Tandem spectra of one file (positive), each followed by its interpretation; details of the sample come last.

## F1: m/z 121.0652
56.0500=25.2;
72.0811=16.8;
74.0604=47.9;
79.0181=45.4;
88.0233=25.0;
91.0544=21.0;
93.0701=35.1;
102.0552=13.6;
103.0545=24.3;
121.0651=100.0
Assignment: The ion is C8H9O+. Observed at 0.3 min.

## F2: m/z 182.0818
113.9640=42.4;
119.0495=21.3 C8H7O+ loss of CH5NO2;
123.0444=34.8 C7H7O2+ loss of C2H5NO;
131.9747=13.2;
136.0762=100.0 C8H10NO+ tyrosine immonium;
137.0795=9.6;
141.9590=8.7;
147.0445=18.6 C9H7O2+ loss of H2O + NH3;
165.0550=41.6 C9H9O3+ loss of NH3;
182.0818=8.4 C9H12NO3+ (precursor)
Assignment: [M+H]+ of C9H11NO3, probably Tyrosine, NC(Cc1ccc(O)cc1)C(=O)O. Likely class: Carboxylic acids and derivatives. Observed at 0.3 min.
Structure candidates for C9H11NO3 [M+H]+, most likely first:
  Tyrosine, NC(Cc1ccc(O)cc1)C(=O)O, p=79%
  other, p=21%

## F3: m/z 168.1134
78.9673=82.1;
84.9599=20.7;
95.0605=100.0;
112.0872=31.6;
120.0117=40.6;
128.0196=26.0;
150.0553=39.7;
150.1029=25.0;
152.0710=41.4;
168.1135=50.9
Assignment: Ion C8H14N3O+, likely [M+H]+ of C8H13N3O; structure open. Observed at 0.3 min.

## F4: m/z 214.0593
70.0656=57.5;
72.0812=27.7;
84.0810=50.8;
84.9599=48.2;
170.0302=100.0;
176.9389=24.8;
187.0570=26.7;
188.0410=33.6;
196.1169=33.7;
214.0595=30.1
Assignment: Tentative composition C6H13KN3O3+. This scan alone may not settle the call. Observed at 0.3 min.

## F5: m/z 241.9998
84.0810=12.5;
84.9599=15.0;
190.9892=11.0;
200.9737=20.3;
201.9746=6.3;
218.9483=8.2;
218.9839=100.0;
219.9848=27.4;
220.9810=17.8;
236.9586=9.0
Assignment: Likely inorganic or metal-containing ion. Observed at 0.2 min.

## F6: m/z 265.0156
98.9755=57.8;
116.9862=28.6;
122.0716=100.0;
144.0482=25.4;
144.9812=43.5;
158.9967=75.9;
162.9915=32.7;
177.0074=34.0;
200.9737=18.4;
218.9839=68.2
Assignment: Likely inorganic or metal-containing ion. This scan alone may not settle the call. Observed at 0.2 min.

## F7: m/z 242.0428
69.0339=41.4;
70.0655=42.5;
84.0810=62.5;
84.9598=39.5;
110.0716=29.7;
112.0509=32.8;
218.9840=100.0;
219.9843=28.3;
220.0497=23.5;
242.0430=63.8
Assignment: By mass alone: 112.0509 C4H6N3O+, 110.0716 C5H8N3+, 84.0810 C5H10N+, 70.0655 C4H8N+, 69.0339 C4H5O+. Observed at 0.3 min.

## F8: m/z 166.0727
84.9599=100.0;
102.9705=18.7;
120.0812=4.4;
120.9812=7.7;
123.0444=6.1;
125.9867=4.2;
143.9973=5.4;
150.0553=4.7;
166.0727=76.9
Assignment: Tentative composition C6H8N5O+. This scan alone may not settle the call. Much of the strong signal is not assigned to this ion. Observed at 0.3 min.

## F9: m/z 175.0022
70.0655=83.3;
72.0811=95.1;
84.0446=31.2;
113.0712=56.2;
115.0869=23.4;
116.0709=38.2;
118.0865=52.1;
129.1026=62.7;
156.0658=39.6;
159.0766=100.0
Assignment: No confident match or formula. Observed at 0.3 min.

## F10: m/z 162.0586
70.0655=50.6 C4H8N+ loss of C2H4O2S;
74.0604=60.6 C3H8NO+ loss of C3H4OS;
86.0966=74.7 C5H12N+ loss of CO2S;
87.0999=68.5;
102.0552=43.1 C4H8NO2+ loss of C2H4S;
116.0531=100.0 C5H10NS+ loss of CH2O2;
120.0659=80.1;
120.0811=79.2;
125.0601=47.5;
144.0660=68.9
Assignment: Ion C6H12NO2S+, likely [M+H]+ of C6H11NO2S; structure open. Observed at 0.3 min.
Structure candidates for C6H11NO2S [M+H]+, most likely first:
  5,5-Dimethyl-1,3-thiazolane-4-carboxylic acid, CC1(C)SCNC1C(=O)O, p=20%
  CC1(C)NC(C(=O)O)CS1, p=13%
  3-(dimethylamino)thietane-3-carboxylic acid, CN(C)C1(C(=O)O)CSC1, p=5%
  other, p=62%

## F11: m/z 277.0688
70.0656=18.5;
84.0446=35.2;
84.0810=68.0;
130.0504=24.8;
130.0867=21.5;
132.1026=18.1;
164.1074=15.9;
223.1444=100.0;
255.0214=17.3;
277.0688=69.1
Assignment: By mass alone: 132.1026 C6H14NO2+, 130.0867 C6H12NO2+, 130.0504 C5H8NO3+, 84.0810 C5H10N+, 84.0446 C4H6NO+, 70.0656 C4H8N+. Observed at 0.3 min.

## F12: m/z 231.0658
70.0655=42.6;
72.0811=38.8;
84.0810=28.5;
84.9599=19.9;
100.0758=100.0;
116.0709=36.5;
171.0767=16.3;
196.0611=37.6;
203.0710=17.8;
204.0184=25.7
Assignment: Losses from the precursor: CO to 203.0710. By mass alone: 171.0767 C7H11N2O3+, 116.0709 C5H10NO2+, 100.0758 C5H10NO+, 84.0810 C5H10N+, 72.0811 C4H10N+, 70.0655 C4H8N+. Observed at 0.2 min.

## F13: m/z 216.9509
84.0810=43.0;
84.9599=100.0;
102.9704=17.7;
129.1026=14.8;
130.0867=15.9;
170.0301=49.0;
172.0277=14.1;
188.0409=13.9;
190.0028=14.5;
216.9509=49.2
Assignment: Unknown. Observed at 0.2 min.

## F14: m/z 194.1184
70.0655=3.9 C4H8N+;
84.0446=6.5 C4H6NO+;
84.0810=8.9 C5H10N+;
86.0966=9.2 C5H12N+;
89.0598=5.9;
107.0732=7.2 C7H9N+•;
108.0810=5.3 C7H10N+ loss of C4H6O2;
129.1027=3.4;
130.0867=4.9 C6H12NO2+ loss of C5H4;
194.1183=100.0 C11H16NO2+ (precursor)
Assignment: Ion C11H16NO2+, likely [M+H]+ of C11H15NO2; structure open. Observed at 0.3 min.

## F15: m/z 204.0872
84.0446=36.8 C4H6NO+;
114.0553=22.1 C5H8NO2+ loss of C3H6O3;
116.0709=19.2 C5H10NO2+ loss of C3H4O3;
126.0553=16.5 C6H8NO2+ loss of C2H6O3;
130.0503=34.6 C5H8NO3+ loss of C3H6O2;
138.0555=41.0 C7H8NO2+ loss of CH6O3;
140.0711=16.8 C7H10NO2+ loss of CH2O2 + H2O;
142.0503=32.7 C6H8NO3+ loss of C2H6O2;
144.0659=16.9 C6H10NO3+ loss of C2H4O2;
186.0766=100.0 C8H12NO4+ loss of H2O
Assignment: Ion C8H14NO5+, likely [M+H]+ of C8H13NO5; structure open. Likely class: Carboxylic acids and derivatives. Observed at 0.3 min.

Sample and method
Organism: Homo sapiens
Acquired on: Q Exactive
Preparation in this study: Fecal samples analysed by untargeted LC-MS on a Q Exactive.
Clinical group: inflammatory bowel disease
Material: feces
Title: IBD Stool Samples Metabolomics
